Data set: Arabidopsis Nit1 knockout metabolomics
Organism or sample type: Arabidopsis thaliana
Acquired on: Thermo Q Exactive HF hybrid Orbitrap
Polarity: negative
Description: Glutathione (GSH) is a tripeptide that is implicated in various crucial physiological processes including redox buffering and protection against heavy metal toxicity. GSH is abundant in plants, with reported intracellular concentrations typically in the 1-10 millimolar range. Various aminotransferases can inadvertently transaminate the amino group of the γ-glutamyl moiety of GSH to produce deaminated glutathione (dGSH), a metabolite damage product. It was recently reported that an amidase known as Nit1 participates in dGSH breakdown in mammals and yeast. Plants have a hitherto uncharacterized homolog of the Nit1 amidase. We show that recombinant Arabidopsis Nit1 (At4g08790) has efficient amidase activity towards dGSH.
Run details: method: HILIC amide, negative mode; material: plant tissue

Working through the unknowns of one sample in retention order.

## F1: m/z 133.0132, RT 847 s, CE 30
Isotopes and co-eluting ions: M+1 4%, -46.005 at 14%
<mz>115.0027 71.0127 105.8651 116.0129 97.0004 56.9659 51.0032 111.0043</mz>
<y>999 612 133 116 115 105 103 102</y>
<label>"C4H3O4- (H2O lost)" "C3H3O2- (CH2O3 lost)" "" "" "" "" "" ""</label>
Call: Composition C4H5O5-; not identified further. A better scan would help confirm this. Estimated probability 0.98.

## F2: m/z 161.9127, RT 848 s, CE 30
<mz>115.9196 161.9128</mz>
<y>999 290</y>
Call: Likely inorganic or metal-containing ion. A better scan would help confirm this. Estimated probability 0.73.

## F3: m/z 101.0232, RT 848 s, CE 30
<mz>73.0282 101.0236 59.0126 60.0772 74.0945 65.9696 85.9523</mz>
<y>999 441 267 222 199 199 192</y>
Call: Precursor loses CO to 73.0282. Low-mass fragments fit 73.0282 C3H5O2-, 59.0126 C2H3O2-. No formula scored well. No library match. The spectrum may be mixed.

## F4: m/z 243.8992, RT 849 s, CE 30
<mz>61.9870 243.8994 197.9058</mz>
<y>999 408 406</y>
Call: Likely inorganic or metal-containing ion. A better scan would help confirm this. Estimated probability 0.78.

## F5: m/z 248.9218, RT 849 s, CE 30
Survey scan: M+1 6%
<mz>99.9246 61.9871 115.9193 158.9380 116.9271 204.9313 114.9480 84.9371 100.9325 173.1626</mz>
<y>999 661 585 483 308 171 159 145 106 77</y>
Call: Likely inorganic or metal-containing ion. Estimated probability 0.80.

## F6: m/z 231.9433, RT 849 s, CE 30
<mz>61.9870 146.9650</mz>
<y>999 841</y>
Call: Likely inorganic or metal-containing ion. Estimated probability 0.80.

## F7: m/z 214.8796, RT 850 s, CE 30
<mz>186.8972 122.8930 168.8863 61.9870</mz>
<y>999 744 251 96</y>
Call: Likely inorganic or metal-containing ion. Estimated probability 0.80.

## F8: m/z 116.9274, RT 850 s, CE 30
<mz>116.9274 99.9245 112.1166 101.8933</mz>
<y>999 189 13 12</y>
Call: Likely inorganic or metal-containing ion. A better scan would help confirm this. Estimated probability 0.77.

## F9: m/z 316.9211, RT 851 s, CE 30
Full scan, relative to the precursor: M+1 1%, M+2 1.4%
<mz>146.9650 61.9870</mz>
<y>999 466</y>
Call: Likely inorganic or metal-containing ion. Estimated probability 0.65.

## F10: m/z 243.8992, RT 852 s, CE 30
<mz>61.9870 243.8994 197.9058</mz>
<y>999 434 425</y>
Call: Likely inorganic or metal-containing ion. A better scan would help confirm this. Estimated probability 0.78.

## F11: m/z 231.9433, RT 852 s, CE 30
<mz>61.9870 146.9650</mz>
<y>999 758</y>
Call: Likely inorganic or metal-containing ion. Estimated probability 0.80.

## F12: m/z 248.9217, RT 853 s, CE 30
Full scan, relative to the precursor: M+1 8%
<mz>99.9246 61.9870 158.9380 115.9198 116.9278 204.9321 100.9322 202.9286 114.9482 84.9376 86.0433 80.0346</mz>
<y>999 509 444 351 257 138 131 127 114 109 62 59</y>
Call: Likely inorganic or metal-containing ion. Estimated probability 0.80.

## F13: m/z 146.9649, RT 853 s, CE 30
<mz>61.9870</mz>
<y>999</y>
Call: Likely inorganic or metal-containing ion. Estimated probability 0.65.

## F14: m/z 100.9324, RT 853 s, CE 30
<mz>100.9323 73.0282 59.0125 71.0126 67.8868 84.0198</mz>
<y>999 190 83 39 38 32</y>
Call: No formula scored well. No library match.

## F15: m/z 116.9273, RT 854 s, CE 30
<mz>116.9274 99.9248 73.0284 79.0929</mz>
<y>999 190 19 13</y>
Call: Likely inorganic or metal-containing ion. A better scan would help confirm this. Estimated probability 0.76.
